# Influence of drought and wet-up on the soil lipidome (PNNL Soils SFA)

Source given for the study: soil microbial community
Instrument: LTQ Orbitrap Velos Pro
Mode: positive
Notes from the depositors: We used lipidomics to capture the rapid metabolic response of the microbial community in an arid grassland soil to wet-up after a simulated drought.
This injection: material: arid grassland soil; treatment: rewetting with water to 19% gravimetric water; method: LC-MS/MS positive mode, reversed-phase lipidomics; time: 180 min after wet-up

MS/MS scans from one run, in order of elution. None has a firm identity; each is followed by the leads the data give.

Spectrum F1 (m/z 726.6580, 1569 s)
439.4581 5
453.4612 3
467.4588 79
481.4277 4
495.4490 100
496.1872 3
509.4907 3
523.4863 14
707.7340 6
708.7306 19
Composition C44H88NO6+; not identified further. A better scan would help confirm this.

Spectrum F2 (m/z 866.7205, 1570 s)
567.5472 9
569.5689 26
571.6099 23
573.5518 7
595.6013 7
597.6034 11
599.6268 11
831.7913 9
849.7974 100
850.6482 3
Main product ions: 595.6013 C39H79O3+, 567.5472 C40H71O+. Tentative composition C55H96NO6+. Some main peaks are unassigned, so the spectrum may be mixed.

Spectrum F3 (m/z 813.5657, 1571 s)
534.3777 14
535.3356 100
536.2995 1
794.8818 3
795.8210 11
C53H73N4O3+; most likely C53H72N4O3 as [M+H]+. No structure assigned. A better scan would help confirm this.
Possible structures for C53H72N4O3 [M+H]+ (probability): C=CC1=C(C)C2=NC1=CC1=NC(=CC3=C(C)C4=C(O)CC(=C5NC(=C2)C(C)C5CCC(=O)OCC=C(C)CCCC(C)CCCC(C)CCCC(C)C)C4=N3)C(CC)=C1C: 33%; none of these: 67%

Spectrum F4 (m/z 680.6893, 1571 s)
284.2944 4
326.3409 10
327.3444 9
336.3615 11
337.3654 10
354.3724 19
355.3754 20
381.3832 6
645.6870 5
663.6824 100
Peaks explained: 354.3724 C23H48NO+, 336.3615 C23H46N+, 326.3409 C21H44NO+. Composition C44H90NO3+; not identified further.

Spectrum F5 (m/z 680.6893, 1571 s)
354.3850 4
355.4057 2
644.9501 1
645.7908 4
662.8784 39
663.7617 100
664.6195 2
Likely inorganic or metal-containing ion.

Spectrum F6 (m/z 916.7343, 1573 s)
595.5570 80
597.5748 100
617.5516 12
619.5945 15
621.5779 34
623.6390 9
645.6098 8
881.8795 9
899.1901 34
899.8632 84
Tentative composition C59H98NO6+. A better scan would help confirm this.

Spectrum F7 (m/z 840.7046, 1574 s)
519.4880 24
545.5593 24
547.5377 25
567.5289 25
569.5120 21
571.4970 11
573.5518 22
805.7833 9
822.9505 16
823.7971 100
Tentative composition C53H94NO6+.

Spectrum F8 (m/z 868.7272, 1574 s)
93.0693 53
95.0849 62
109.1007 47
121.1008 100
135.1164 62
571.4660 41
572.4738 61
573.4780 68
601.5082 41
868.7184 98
Tentative composition C55H96NO6+. What was isolated is the M+2 isotope of that ion.

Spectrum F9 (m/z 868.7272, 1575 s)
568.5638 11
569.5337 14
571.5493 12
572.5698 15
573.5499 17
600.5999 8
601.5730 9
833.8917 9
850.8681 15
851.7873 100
Tentative composition C55H96NO6+. What was isolated is the M+2 isotope of that ion.

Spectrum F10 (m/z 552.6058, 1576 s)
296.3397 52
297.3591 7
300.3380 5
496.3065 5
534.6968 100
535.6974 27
Likely inorganic or metal-containing ion.

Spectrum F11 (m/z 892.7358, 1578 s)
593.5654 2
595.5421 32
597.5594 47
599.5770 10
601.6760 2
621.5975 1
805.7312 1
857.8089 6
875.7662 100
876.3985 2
Tentative composition C57H98NO6+. A better scan would help confirm this. Some main peaks are unassigned, so the spectrum may be mixed.

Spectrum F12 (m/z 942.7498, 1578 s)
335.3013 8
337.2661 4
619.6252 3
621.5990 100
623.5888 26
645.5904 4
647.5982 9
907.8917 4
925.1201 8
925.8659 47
Tentative composition C61H100NO6+. A better scan would help confirm this.

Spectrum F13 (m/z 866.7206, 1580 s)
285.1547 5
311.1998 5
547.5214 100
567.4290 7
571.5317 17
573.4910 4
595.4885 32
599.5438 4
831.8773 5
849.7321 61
Main product ions: 547.5214 C40H67+, 311.1998 C21H27O2+. Tentative composition C55H96NO6+.

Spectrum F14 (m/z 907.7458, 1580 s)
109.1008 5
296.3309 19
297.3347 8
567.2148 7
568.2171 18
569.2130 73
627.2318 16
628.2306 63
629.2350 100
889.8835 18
Tentative composition C57H99N2O6+. This ion alone may not settle the call. Some main peaks are unassigned, so the spectrum may be mixed.

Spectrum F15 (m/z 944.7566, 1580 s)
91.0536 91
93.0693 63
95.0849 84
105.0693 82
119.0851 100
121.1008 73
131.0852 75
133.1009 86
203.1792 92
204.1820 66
Tentative composition C61H100NO6+.

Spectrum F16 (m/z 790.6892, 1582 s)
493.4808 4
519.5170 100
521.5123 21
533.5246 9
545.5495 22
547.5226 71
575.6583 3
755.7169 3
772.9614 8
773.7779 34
Composition C49H92NO6+; not identified further. A better scan would help confirm this.

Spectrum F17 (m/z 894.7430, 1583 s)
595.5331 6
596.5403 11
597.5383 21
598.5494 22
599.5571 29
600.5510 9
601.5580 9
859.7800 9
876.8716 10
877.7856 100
Tentative composition C57H98NO6+. What was isolated is the M+2 isotope of that ion.

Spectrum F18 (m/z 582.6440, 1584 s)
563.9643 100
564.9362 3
Likely inorganic or metal-containing ion. A better scan would help confirm this.

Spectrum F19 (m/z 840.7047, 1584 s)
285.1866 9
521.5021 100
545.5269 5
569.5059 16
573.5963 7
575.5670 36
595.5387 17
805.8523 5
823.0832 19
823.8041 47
Tentative composition C53H94NO6+.

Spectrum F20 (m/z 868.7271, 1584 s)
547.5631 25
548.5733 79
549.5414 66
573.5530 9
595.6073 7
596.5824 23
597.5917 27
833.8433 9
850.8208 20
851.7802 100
Tentative composition C55H96NO6+. What was isolated is the M+2 isotope of that ion.

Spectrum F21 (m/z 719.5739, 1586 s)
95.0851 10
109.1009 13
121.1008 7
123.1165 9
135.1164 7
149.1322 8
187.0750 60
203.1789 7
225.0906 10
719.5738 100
Assigned ions: 225.0906 C15H13O2+, 187.0750 C12H11O2+, 109.1009 C8H13+. C51H75O2+; most likely C51H74O2 as [M+H]+. No structure assigned. Likely class: Prenol lipids.
Possible structures for C51H74O2 [M+H]+ (probability): CC(C)=CCCC(C)=CCCC(C)=CCCC(C)=CCCC(C)=CCCC(C)=CCCC(C)=CCCC(C)CCC1=C(C)C(=O)c2ccccc2C1=O: 29%; none of these: 71%

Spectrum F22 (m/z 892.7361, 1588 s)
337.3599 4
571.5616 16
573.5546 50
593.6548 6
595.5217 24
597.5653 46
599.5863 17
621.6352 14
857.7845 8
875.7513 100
Tentative composition C57H98NO6+. Some main peaks are unassigned, so the spectrum may be mixed.

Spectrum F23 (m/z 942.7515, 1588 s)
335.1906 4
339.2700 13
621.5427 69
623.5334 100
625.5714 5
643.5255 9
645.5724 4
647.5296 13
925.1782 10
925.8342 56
Tentative composition C61H100NO6+. A better scan would help confirm this. Some main peaks are unassigned, so the spectrum may be mixed.

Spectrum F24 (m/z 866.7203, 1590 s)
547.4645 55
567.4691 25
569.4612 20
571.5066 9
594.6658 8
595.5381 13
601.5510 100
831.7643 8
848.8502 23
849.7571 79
Main product ions: 601.5510 C40H73O3+, 571.5066 C38H67O3+. Composition C55H96NO6+; not identified further.

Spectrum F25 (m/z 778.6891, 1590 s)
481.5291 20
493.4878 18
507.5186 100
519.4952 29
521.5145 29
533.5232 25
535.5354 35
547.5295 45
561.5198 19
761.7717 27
Tentative composition C48H92NO6+.

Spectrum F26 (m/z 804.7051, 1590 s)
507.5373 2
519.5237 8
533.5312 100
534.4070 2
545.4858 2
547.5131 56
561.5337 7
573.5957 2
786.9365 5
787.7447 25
Composition C50H94NO6+; not identified further. A better scan would help confirm this.

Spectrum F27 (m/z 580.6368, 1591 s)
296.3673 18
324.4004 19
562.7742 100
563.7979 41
Likely inorganic or metal-containing ion. A better scan would help confirm this.

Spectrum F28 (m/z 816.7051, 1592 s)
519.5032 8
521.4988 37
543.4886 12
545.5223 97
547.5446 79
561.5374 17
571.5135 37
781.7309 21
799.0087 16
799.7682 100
Tentative composition C51H94NO6+. Some main peaks are unassigned, so the spectrum may be mixed.

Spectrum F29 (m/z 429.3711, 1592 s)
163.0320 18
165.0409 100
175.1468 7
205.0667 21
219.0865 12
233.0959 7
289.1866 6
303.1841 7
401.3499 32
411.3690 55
Tentative composition C29H49O2+. A better scan would help confirm this. Some main peaks are unassigned, so the spectrum may be mixed.

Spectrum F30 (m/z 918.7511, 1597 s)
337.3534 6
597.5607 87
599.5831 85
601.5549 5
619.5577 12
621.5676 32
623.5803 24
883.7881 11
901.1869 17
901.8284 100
Assigned ions: 601.5549 C40H73O3+, 597.5607 C41H73O2+. Tentative composition C59H100NO6+.

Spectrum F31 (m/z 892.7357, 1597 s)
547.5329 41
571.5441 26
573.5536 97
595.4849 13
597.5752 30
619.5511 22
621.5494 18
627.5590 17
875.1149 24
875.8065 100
Tentative composition C57H98NO6+.

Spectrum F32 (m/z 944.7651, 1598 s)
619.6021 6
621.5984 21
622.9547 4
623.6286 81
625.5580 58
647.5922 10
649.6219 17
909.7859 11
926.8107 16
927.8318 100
Tentative composition C61H102NO6+.

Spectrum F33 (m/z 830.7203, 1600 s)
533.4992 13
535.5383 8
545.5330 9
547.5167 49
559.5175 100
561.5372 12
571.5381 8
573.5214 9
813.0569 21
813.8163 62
Tentative composition C52H96NO6+.

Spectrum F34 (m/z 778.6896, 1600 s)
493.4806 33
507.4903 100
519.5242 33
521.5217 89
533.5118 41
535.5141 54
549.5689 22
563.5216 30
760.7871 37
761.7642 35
Tentative composition C48H92NO6+. A better scan would help confirm this.
